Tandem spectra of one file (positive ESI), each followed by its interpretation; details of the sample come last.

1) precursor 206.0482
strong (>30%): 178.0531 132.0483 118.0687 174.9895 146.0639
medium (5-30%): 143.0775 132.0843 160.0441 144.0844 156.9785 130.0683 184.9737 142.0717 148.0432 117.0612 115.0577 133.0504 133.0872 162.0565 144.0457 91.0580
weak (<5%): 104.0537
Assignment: Losses from the precursor: CH2O2 to 160.0441, C2H2O3 to 132.0483. RT 2.4 min.

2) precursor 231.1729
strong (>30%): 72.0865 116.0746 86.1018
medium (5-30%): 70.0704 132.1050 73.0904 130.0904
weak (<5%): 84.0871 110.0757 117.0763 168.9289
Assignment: Composition C11H23N2O3+; not identified further. This scan alone may not settle the call. Much of the strong signal is not assigned to this ion. RT 2.4 min.

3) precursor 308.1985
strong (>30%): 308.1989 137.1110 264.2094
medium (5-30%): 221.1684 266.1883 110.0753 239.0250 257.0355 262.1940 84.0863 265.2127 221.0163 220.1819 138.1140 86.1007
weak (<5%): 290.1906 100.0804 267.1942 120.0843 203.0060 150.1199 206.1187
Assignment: Ion formula probably C16H26N3O3+. This scan alone may not settle the call. RT 2.4 min.

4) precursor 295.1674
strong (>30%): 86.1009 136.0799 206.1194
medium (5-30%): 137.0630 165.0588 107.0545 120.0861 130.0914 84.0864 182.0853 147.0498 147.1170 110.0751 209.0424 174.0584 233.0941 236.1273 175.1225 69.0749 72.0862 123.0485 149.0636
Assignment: Ion formula probably C15H23N2O4+. Much of the strong signal is not assigned to this ion. RT 2.5 min.

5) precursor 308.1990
strong (>30%): 308.1986 [precursor] 137.1107 264.2086 [C15H26N3O+]
medium (5-30%): 221.1675 [C13H21N2O+] 266.1877 [C14H24N3O2+] 110.0752 262.1943 [C15H24N3O+] 220.1828 [C13H22N3+] 222.1998 [C13H24N3+] 138.1147
weak (<5%): 265.2122 86.1007 84.0857 290.1888 [C16H24N3O2+] 239.0241 156.0807 267.1931 222.1698 130.0897 257.0354 221.0160 128.1132
Assignment: C16H26N3O3+; most likely C16H25N3O3 as [M+H]+. No structure assigned. This scan alone may not settle the call. (p = 0.80). RT 2.5 min.

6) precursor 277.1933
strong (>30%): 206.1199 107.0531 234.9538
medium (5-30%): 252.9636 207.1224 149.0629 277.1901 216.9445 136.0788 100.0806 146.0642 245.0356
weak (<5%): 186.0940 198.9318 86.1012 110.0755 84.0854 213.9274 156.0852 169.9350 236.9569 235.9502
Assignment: Ion formula probably C16H25N2O2+. Possibly formed in the source. Much of the strong signal is not assigned to this ion. RT 2.5 min.

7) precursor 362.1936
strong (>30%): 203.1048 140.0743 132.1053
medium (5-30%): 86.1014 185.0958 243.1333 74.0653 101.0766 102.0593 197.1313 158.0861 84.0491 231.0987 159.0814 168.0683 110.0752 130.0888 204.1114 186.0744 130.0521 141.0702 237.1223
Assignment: C15H28N3O7+; most likely C15H27N3O7 as [M+H]+. No structure assigned. RT 2.5 min.

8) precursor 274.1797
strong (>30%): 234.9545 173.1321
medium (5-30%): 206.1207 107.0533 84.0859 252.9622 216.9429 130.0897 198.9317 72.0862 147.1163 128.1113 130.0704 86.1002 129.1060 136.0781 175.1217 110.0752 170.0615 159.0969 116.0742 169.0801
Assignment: Unassigned. RT 2.6 min.

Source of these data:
Organism or sample type: Mus musculus
MS platform: impact
Preparation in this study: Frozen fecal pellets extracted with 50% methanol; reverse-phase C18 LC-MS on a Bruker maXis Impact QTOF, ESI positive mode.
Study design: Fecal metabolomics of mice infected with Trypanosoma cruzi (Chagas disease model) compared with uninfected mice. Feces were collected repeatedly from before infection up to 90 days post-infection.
Method: LC-MS C18 positive ESI, maXis Impact
Health: healthy
Extract: 50% methanol
Time: day 35 post-infection
Latitude and longitude as deposited: 32.84 N, 117.26 W
Treatment: uninfected control
Material: feces
Infection phase: post
Tags: Chagas, fecal, Trypanosoma cruzi
